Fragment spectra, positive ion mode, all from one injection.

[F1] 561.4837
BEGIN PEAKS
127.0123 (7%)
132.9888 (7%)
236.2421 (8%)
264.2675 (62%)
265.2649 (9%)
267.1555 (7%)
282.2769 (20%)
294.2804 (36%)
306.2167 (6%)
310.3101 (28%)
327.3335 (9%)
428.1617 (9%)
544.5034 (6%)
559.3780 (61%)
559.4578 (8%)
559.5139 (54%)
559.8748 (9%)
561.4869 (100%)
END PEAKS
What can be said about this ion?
Tentative composition C34H66NaO4+. Another ion of the same compound would help confirm this. Observed at 543 s.

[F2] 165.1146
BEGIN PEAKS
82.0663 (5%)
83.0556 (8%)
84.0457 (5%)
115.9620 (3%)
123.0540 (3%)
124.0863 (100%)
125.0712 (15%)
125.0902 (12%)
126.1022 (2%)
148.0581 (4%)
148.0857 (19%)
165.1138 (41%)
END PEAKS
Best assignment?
Tentative formulas, best first: C8H13N4+ 0.85. Assuming C8H13N4+: main product ions: 124.0863 C6H10N3+, 82.0663 C5H8N+. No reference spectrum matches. Observed at 544 s.

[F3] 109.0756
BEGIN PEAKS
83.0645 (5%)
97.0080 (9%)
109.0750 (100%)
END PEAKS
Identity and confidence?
Tentative composition C6H9N2+. This scan alone may not settle the call. Observed at 544 s.

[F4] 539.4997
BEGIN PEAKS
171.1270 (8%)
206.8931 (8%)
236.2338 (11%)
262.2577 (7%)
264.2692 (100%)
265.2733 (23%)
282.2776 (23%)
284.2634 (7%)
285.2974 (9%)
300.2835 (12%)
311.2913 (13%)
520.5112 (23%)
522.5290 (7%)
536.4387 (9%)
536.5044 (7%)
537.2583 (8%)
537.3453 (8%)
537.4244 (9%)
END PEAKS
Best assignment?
Tentative composition C34H67O4+. This scan alone may not settle the call. Some main peaks are unassigned, so the spectrum may be mixed. Observed at 545 s.

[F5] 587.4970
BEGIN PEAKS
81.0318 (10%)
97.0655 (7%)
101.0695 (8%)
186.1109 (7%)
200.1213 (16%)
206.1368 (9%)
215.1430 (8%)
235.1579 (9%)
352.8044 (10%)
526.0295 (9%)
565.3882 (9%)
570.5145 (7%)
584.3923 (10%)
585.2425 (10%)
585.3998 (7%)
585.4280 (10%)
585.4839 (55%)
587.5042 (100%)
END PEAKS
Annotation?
Tentative composition C36H68NaO4+. This scan alone may not settle the call. Observed at 549 s.

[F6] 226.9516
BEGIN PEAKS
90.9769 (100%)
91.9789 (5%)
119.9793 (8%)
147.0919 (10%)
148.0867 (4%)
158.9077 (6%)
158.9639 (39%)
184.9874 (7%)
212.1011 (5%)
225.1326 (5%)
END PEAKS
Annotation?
Likely salt cluster ion: C3HO4F3Na3+. This scan alone may not settle the call. Confidence 0.95. Observed at 549 s.

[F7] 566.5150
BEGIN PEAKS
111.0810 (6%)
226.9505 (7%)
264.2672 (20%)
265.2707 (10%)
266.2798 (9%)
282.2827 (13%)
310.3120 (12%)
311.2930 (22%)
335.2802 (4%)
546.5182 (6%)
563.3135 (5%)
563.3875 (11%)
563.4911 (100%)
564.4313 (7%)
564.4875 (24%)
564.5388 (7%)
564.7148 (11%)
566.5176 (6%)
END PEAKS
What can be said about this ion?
Tentative composition C35H68NO4+. Observed at 557 s.

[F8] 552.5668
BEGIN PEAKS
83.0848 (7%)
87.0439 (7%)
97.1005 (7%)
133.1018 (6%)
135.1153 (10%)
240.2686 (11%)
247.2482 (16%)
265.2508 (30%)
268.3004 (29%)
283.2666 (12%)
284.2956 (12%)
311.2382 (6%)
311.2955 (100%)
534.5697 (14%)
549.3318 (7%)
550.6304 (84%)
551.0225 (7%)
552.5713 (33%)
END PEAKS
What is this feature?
Tentative composition C36H74NO2+. This scan alone may not settle the call. Confidence 0.67. Observed at 559 s.
Ranked candidates for C36H73NO2 [M+H]+: N-[(2S,3R)-3-hydroxyoctadecan-2-yl]octadecanamide, CCCCCCCCCCCCCCCCCC(=O)NC(C)C(O)CCCCCCCCCCCCCCC 16%; N-(12-hydroxyoctadecyl)octadecanamide, CCCCCCCCCCCCCCCCCC(=O)NCCCCCCCCCCCC(O)CCCCCC 4%; other 80%
Peak assignments: 552.5713 C36H74NO2+ precursor; 311.2955 C20H39O2+; 284.2956 C18H38NO+; 268.3004 C18H38N+; 265.2508 C18H33O+; 240.2686 C16H34N+; 133.1018 C10H13+; 97.1005 C7H13+; 87.0439 C4H7O2+; 83.0848 C6H11+

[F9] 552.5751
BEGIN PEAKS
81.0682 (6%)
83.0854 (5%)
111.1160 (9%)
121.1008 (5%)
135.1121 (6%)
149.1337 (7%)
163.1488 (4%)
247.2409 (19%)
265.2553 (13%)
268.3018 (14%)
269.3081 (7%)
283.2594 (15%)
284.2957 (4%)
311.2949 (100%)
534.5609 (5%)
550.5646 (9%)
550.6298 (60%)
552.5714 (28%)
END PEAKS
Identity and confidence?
C36H74NO2+; most likely C36H73NO2 as [M+H]+. No structure assigned. This scan alone may not settle the call. Confidence 0.70. Observed at 560 s.
Ranked candidates for C36H73NO2 [M+H]+: N-[(2S,3R)-3-hydroxyoctadecan-2-yl]octadecanamide, CCCCCCCCCCCCCCCCCC(=O)NC(C)C(O)CCCCCCCCCCCCCCC 16%; N-(12-hydroxyoctadecyl)octadecanamide, CCCCCCCCCCCCCCCCCC(=O)NCCCCCCCCCCCC(O)CCCCCC 4%; other 80%
Peak assignments: 552.5714 C36H74NO2+ precursor; 534.5609 C36H72NO+ (loss of H2O); 311.2949 C20H39O2+; 284.2957 C18H38NO+; 268.3018 C18H38N+; 247.2409 C18H31+; 163.1488 C12H19+; 149.1337 C11H17+; 121.1008 C9H13+; 111.1160 C8H15+; 83.0854 C6H11+

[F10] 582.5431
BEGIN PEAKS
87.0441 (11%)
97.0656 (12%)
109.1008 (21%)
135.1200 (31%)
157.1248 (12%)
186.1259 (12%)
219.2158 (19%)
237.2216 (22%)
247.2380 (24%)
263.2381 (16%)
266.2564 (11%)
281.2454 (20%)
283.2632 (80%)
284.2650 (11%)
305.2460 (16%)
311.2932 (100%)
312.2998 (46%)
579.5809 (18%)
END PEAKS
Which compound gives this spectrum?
Tentative composition C36H72NO4+. Confidence 0.58. Observed at 561 s.
Peak assignments: 311.2932 C20H39O2+; 305.2460 C20H33O2+; 283.2632 C18H35O2+; 263.2381 C18H31O+; 237.2216 C16H29O+; 109.1008 C8H13+; 97.0656 C6H9O+; 87.0441 C4H7O2+

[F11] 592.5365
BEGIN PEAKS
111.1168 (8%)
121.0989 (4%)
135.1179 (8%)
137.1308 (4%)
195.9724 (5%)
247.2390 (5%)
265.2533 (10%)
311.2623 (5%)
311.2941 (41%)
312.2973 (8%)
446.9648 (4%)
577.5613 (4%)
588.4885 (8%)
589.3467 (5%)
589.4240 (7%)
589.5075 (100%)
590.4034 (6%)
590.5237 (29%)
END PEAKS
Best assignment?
Tentative composition C38H71O4+. What was isolated is the M+1 isotope of that ion. Observed at 562 s.

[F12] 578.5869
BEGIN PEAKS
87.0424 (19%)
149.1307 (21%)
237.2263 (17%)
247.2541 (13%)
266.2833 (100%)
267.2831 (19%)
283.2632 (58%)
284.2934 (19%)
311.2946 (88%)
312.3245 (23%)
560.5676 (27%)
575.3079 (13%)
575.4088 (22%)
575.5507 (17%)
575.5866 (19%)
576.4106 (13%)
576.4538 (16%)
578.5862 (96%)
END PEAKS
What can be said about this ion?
Tentatively the lipid Cer 38:0;O2 (C38H77NO3, [M+H-H2O]+). Confidence 0.58. Observed at 566 s.
Peak assignments: 578.5862 C38H76NO2+ precursor; 312.3245 C20H42NO+; 311.2946 C20H39O2+; 284.2934 C18H38NO+; 283.2632 C18H35O2+; 266.2833 C18H36N+

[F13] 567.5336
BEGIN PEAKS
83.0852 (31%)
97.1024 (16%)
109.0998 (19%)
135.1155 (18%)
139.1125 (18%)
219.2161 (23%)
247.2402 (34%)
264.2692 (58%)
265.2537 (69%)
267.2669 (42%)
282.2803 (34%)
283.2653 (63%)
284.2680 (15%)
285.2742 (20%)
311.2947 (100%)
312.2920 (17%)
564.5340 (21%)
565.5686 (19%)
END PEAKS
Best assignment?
Tentative composition C36H71O4+. Class: Fatty Acyls. Confidence 0.75. Observed at 567 s.
Peak assignments: 311.2947 C20H39O2+; 283.2653 C18H35O2+; 267.2669 C18H35O+; 265.2537 C18H33O+; 247.2402 C18H31+; 139.1125 C9H15O+; 97.1024 C7H13+; 83.0852 C6H11+

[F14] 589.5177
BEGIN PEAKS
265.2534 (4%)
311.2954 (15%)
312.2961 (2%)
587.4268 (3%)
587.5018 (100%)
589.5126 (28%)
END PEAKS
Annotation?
C36H70NaO4+; most likely C36H70O4 as [M+Na]+. No structure assigned. Observed at 567 s.

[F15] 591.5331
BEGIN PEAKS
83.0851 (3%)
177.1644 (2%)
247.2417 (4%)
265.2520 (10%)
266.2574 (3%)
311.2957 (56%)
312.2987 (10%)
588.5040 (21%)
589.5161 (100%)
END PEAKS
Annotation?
Ion formula C38H71O4+; adduct and structure open. Observed at 569 s.

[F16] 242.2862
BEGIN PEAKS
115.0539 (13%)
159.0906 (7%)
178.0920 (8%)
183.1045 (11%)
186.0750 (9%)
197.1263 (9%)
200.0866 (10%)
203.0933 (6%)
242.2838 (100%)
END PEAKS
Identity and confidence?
Tentative composition C16H36N+. This scan alone may not settle the call. Observed at 571 s.

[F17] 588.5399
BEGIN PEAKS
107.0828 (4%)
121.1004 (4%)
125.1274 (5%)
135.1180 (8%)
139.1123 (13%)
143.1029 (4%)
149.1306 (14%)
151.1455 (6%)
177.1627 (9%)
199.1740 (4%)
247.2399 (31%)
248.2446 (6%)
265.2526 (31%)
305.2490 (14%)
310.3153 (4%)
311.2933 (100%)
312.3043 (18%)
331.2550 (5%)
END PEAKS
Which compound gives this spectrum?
Tentative composition C38H70NO3+. This scan alone may not settle the call. Confidence 0.54. Observed at 575 s.
Peak assignments: 311.2933 C20H39O2+; 305.2490 C20H33O2+; 265.2526 C18H33O+; 177.1627 C13H21+; 139.1123 C9H15O+; 135.1180 C10H15+; 121.1004 C9H13+

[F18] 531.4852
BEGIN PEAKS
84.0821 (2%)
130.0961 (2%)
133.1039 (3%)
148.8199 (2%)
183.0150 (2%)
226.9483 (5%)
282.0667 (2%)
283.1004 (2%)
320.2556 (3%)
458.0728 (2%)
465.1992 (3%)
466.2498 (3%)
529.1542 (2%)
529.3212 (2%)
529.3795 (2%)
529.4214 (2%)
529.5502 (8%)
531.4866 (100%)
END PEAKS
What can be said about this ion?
Ion formula C32H64N2NaO2+; adduct and structure open. Another ion of the same compound would help confirm this. Observed at 577 s.

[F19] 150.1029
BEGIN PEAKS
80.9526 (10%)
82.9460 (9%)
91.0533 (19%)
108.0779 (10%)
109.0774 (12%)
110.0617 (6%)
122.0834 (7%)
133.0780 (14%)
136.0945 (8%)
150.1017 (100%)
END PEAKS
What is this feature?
Tentative composition C8H12N3+. Observed at 578 s.

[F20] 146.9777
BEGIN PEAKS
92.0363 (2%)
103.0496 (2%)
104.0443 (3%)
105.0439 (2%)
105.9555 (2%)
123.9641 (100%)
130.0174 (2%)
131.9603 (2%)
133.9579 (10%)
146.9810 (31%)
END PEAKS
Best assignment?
Reads as inorganic or metal-containing ion. Confidence 0.80. Observed at 580 s.

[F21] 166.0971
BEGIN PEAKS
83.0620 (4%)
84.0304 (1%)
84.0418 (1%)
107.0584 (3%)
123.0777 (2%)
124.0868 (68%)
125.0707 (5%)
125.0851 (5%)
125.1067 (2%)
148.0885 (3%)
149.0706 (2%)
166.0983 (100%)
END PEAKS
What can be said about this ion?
C8H12N3O+; most likely C8H11N3O as [M+H]+. No structure assigned. Confidence 0.88. Observed at 581 s.
Ranked candidates for C8H11N3O [M+H]+: N-(2,5-dimethylpyrimidin-4-yl)acetamide, CC(=O)Nc1nc(C)ncc1C (in silico) 9%; CC(=O)Nc1cnc(C)nc1C (in silico) 4%; CC(=O)Nc1nc(C)cnc1C (in silico) 4%; other 83%
Peak assignments: 166.0983 C8H12N3O+ precursor; 125.0707 C6H9N2O+ (loss of C2H3N); 124.0868 C6H10N3+ (loss of C2H2O)

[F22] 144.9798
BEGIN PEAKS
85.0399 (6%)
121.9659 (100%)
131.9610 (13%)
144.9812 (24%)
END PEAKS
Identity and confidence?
Reads as inorganic or metal-containing ion. Confidence 0.80. Observed at 581 s.

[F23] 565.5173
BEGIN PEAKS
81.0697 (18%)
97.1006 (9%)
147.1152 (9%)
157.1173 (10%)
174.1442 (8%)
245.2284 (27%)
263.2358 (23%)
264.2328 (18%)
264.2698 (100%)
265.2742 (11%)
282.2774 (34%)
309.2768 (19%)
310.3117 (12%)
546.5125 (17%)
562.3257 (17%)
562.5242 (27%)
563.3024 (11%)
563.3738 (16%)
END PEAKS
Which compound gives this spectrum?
Tentative composition C36H69O4+. This scan alone may not settle the call. Some main peaks are unassigned, so the spectrum may be mixed. Observed at 584 s.

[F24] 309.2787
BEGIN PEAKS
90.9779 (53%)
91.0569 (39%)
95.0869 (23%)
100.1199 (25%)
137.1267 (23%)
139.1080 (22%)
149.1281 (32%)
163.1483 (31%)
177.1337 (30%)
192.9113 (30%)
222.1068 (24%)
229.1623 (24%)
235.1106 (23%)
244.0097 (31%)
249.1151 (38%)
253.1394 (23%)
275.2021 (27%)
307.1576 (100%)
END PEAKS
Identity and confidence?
Tentative composition C20H37O2+. This scan alone may not settle the call. Observed at 585 s.

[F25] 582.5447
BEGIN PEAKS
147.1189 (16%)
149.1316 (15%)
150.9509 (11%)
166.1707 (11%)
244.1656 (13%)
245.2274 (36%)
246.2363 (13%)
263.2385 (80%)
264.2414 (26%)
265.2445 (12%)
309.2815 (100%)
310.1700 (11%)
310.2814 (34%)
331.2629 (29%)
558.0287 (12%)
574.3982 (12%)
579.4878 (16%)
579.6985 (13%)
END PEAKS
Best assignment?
C36H72NO4+; most likely C36H68O4 as [M+NH4]+. No structure assigned. Class: Fatty Acyls. Confidence 0.83. Observed at 585 s.
Ranked candidates for C36H68O4 [M+NH4]+: ethyl (E)-18-hexadecanoyloxyoctadec-9-enoate, CCCCCCCCCCCCCCCC(=O)OCCCCCCCCC=CCCCCCCCC(=O)OCC 29%; CCCCCCC(O)CC=CCCCCCCCCOC(=O)CCCCCCCC=CCC(O)CCCCCC 8%; 2-hexadecanoyloxyethyl (E)-octadec-9-enoate, CCCCCCCCC=CCCCCCCCC(=O)OCCOC(=O)CCCCCCCCCCCCCCC 4%; other 59%
Peak assignments: 309.2815 C20H37O2+; 263.2385 C18H31O+; 245.2274 C18H29+; 149.1316 C11H17+

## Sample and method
MS platform: impact
Study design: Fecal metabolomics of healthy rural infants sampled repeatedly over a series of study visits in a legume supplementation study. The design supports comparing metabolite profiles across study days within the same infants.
Run type: blank
Method: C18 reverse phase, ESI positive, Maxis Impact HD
Title: Malawi Legume Study
Keywords: Stool, metabolomics
